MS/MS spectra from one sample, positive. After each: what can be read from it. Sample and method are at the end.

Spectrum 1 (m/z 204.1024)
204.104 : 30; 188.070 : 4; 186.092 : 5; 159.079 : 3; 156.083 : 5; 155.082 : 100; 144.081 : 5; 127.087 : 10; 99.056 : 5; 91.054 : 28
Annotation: Ion formula probably C12H14NO2+. Much of the strong signal is not assigned to this ion. RT 56 s.

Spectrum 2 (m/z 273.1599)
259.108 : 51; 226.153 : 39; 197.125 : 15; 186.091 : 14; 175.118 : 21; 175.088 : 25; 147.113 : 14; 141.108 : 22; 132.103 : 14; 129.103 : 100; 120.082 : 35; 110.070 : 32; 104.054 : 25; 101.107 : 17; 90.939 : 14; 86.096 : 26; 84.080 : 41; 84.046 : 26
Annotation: Ion C16H21N2O2+, likely [M+H]+ of C16H20N2O2; structure open. Much of the strong signal is not assigned to this ion. RT 76 s.

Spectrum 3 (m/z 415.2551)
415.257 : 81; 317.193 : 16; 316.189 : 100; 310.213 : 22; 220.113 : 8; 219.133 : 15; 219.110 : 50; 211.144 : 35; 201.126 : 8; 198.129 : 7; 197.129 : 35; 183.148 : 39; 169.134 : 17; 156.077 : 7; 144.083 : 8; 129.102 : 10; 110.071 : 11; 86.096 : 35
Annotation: Low-mass fragments fit 169.134 C9H17N2O+, 86.096 C5H12N+. Commonly read as 86.096 (leucine or isoleucine immonium), though other structures fit. Ranked ion formulas (unconfirmed): C19H35N4O6+ (score 0.17, explains 85%). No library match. RT 89 s.

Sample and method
Source given for the study: Homo sapiens
Acquired on: maXis
Preparation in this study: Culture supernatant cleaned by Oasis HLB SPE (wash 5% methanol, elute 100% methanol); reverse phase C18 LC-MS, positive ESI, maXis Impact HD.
Strain: Klebsiella oxytoca MIT 10-5250
Material: culture supernatant
Medium: tryptic soy broth
Method: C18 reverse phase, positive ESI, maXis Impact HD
Setting: aerobic
Extract: SPE, 100% methanol elution
Title: HMP cultures full set
MassIVE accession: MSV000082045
